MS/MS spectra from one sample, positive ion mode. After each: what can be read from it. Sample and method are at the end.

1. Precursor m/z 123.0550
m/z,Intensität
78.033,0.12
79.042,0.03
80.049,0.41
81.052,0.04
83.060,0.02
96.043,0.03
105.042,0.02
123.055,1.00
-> Likely Nicotinamide, NC(=O)c1cccnc1 (C6H6N2O, [M+H]+). Class: Pyridines and derivatives. Observed at 4.8 min.
Ranked candidates for C6H6N2O [M+H]+: Nicotinamide, NC(=O)c1cccnc1: 0.90; none of these: 0.10
Assigned peaks: 78.033 = C5H4N+; 80.049 = C5H6N+; 123.055 = C6H7N2O+ (precursor)

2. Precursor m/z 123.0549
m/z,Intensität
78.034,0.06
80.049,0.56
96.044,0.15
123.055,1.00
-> Likely Nicotinamide, NC(=O)c1cccnc1 (C6H6N2O, [M+H]+). Observed at 4.8 min.
Ranked candidates for C6H6N2O [M+H]+: Nicotinamide, NC(=O)c1cccnc1: 0.90; none of these: 0.10
Assigned peaks: 78.034 = C5H4N+; 80.049 = C5H6N+; 96.044 = C5H6NO+; 123.055 = C6H7N2O+ (precursor)

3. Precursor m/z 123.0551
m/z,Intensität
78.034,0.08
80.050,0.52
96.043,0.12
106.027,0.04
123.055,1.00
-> Likely Nicotinamide, NC(=O)c1cccnc1 (C6H6N2O, [M+H]+). Observed at 4.9 min.
Ranked candidates for C6H6N2O [M+H]+: Nicotinamide, NC(=O)c1cccnc1: 0.89; none of these: 0.11
Assigned peaks: 78.034 = C5H4N+; 80.050 = C5H6N+; 96.043 = C5H6NO+; 123.055 = C6H7N2O+ (precursor)

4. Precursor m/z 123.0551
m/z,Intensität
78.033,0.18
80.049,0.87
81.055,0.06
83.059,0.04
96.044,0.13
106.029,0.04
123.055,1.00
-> Likely Nicotinamide, NC(=O)c1cccnc1 (C6H6N2O, [M+H]+). Observed at 4.9 min.
Ranked candidates for C6H6N2O [M+H]+: Nicotinamide, NC(=O)c1cccnc1: 0.90; none of these: 0.10
Assigned peaks: 78.033 = C5H4N+; 80.049 = C5H6N+; 96.044 = C5H6NO+; 106.029 = C6H4NO+; 123.055 = C6H7N2O+ (precursor)

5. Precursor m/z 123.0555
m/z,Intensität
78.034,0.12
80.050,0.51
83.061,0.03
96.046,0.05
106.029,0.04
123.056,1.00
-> Likely Nicotinamide, NC(=O)c1cccnc1 (C6H6N2O, [M+H]+). Observed at 4.9 min.
Ranked candidates for C6H6N2O [M+H]+: Nicotinamide, NC(=O)c1cccnc1: 0.89; none of these: 0.11
Assigned peaks: 78.034 = C5H4N+; 80.050 = C5H6N+; 96.046 = C5H6NO+; 106.029 = C6H4NO+; 123.056 = C6H7N2O+ (precursor)

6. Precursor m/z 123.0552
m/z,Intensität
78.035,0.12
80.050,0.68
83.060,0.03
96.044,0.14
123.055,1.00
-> Likely Nicotinamide, NC(=O)c1cccnc1 (C6H6N2O, [M+H]+). Observed at 4.9 min.
Ranked candidates for C6H6N2O [M+H]+: Nicotinamide, NC(=O)c1cccnc1: 0.90; none of these: 0.10
Assigned peaks: 78.035 = C5H4N+; 80.050 = C5H6N+; 96.044 = C5H6NO+; 123.055 = C6H7N2O+ (precursor)

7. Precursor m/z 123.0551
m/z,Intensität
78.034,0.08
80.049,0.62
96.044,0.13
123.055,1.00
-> Likely Nicotinamide, NC(=O)c1cccnc1 (C6H6N2O, [M+H]+). Class: Pyridines and derivatives. Observed at 4.9 min.
Ranked candidates for C6H6N2O [M+H]+: Nicotinamide, NC(=O)c1cccnc1: 0.89; none of these: 0.11
Assigned peaks: 78.034 = C5H4N+; 80.049 = C5H6N+; 96.044 = C5H6NO+; 123.055 = C6H7N2O+ (precursor)

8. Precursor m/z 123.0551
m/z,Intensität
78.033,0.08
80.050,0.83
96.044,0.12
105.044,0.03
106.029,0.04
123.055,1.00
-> Likely Nicotinamide, NC(=O)c1cccnc1 (C6H6N2O, [M+H]+). Observed at 5.0 min.
Ranked candidates for C6H6N2O [M+H]+: Nicotinamide, NC(=O)c1cccnc1: 0.90; none of these: 0.10
Assigned peaks: 78.033 = C5H4N+; 80.050 = C5H6N+; 96.044 = C5H6NO+; 105.044 = C6H5N2+; 106.029 = C6H4NO+; 123.055 = C6H7N2O+ (precursor)

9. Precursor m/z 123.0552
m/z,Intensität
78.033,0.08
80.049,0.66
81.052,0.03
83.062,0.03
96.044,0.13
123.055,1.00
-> Likely Nicotinamide, NC(=O)c1cccnc1 (C6H6N2O, [M+H]+). Observed at 5.0 min.
Ranked candidates for C6H6N2O [M+H]+: Nicotinamide, NC(=O)c1cccnc1: 0.90; none of these: 0.10
Assigned peaks: 78.033 = C5H4N+; 80.049 = C5H6N+; 96.044 = C5H6NO+; 123.055 = C6H7N2O+ (precursor)

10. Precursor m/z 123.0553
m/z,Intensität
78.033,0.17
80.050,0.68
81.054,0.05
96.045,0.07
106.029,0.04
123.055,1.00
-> Likely Nicotinamide, NC(=O)c1cccnc1 (C6H6N2O, [M+H]+). Observed at 5.0 min.
Ranked candidates for C6H6N2O [M+H]+: Nicotinamide, NC(=O)c1cccnc1: 0.90; none of these: 0.10
Assigned peaks: 78.033 = C5H4N+; 80.050 = C5H6N+; 96.045 = C5H6NO+; 106.029 = C6H4NO+; 123.055 = C6H7N2O+ (precursor)

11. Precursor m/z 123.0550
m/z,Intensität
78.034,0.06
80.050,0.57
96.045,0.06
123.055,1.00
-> Likely Nicotinamide, NC(=O)c1cccnc1 (C6H6N2O, [M+H]+). Observed at 5.0 min.
Ranked candidates for C6H6N2O [M+H]+: Nicotinamide, NC(=O)c1cccnc1: 0.89; none of these: 0.11
Assigned peaks: 78.034 = C5H4N+; 80.050 = C5H6N+; 96.045 = C5H6NO+; 123.055 = C6H7N2O+ (precursor)

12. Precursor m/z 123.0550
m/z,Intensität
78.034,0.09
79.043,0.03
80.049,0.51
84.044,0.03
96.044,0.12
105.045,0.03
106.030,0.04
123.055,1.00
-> Likely Nicotinamide, NC(=O)c1cccnc1 (C6H6N2O, [M+H]+). Class: Pyridines and derivatives. Observed at 5.0 min.
Ranked candidates for C6H6N2O [M+H]+: Nicotinamide, NC(=O)c1cccnc1: 0.90; none of these: 0.10
Assigned peaks: 78.034 = C5H4N+; 80.049 = C5H6N+; 84.044 = C4H6NO+; 96.044 = C5H6NO+; 105.045 = C6H5N2+; 106.030 = C6H4NO+; 123.055 = C6H7N2O+ (precursor)

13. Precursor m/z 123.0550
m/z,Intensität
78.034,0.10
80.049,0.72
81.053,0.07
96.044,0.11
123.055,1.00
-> Likely Nicotinamide, NC(=O)c1cccnc1 (C6H6N2O, [M+H]+). Observed at 5.1 min.
Ranked candidates for C6H6N2O [M+H]+: Nicotinamide, NC(=O)c1cccnc1: 0.90; none of these: 0.10
Assigned peaks: 78.034 = C5H4N+; 80.049 = C5H6N+; 96.044 = C5H6NO+; 123.055 = C6H7N2O+ (precursor)

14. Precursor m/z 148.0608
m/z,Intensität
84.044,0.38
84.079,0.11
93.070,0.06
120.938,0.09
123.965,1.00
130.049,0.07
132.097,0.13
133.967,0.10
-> The ion is C5H10NO4+. Much of the strong signal is not assigned to this ion. Observed at 5.1 min.

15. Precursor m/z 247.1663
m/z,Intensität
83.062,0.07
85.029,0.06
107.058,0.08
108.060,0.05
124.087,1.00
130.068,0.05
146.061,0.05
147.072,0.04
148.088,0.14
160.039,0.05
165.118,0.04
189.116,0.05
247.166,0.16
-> The ion is C12H19N6+. A better scan would help confirm this. Observed at 5.1 min.
Assigned peaks: 83.062 = C4H7N2+; 124.087 = C6H10N3+; 148.088 = C8H10N3+; 247.166 = C12H19N6+ (precursor)

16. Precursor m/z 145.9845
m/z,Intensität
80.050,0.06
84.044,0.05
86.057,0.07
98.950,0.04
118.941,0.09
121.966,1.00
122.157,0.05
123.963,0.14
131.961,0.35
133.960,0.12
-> Reads as inorganic or metal-containing ion. Observed at 5.1 min.

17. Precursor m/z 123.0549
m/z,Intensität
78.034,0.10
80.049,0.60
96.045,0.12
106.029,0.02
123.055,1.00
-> Likely Nicotinamide, NC(=O)c1cccnc1 (C6H6N2O, [M+H]+). Observed at 5.1 min.
Ranked candidates for C6H6N2O [M+H]+: Nicotinamide, NC(=O)c1cccnc1: 0.78; none of these: 0.22
Assigned peaks: 78.034 = C5H4N+; 80.049 = C5H6N+; 96.045 = C5H6NO+; 106.029 = C6H4NO+; 123.055 = C6H7N2O+ (precursor)

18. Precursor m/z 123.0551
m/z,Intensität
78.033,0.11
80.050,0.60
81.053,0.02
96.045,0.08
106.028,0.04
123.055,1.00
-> Likely Nicotinamide, NC(=O)c1cccnc1 (C6H6N2O, [M+H]+). Class: Pyridines and derivatives. Observed at 5.2 min.
Ranked candidates for C6H6N2O [M+H]+: Nicotinamide, NC(=O)c1cccnc1: 0.90; none of these: 0.10
Assigned peaks: 78.033 = C5H4N+; 80.050 = C5H6N+; 96.045 = C5H6NO+; 106.028 = C6H4NO+; 123.055 = C6H7N2O+ (precursor)

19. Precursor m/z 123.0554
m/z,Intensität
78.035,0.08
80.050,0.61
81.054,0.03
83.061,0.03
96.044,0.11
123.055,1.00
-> Likely Nicotinamide, NC(=O)c1cccnc1 (C6H6N2O, [M+H]+). Observed at 5.2 min.
Ranked candidates for C6H6N2O [M+H]+: Nicotinamide, NC(=O)c1cccnc1: 0.90; none of these: 0.10
Assigned peaks: 78.035 = C5H4N+; 80.050 = C5H6N+; 96.044 = C5H6NO+; 123.055 = C6H7N2O+ (precursor)

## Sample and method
Source: Mus musculus
Acquired on: maXis
Health: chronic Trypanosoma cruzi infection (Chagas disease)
Material: heart tissue
Study: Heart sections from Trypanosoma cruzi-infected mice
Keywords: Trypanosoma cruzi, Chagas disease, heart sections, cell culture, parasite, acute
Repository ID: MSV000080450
